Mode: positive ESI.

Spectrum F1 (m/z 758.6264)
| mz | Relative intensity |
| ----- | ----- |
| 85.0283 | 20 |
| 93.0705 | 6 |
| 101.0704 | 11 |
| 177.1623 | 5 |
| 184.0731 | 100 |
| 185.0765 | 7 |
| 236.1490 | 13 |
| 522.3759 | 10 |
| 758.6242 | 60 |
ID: Low-mass fragments fit 93.0705 C7H9+, 85.0283 C4H5O2+. Retention 1372 s.

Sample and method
Species: Orbicella faveolata
Mass spectrometer: impact II
Preparation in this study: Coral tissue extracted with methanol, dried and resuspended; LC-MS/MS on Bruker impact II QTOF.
This injection: setting: ECA; time: Winter; health: healthy (SCTLD absent); material: coral tissue extract
Dataset: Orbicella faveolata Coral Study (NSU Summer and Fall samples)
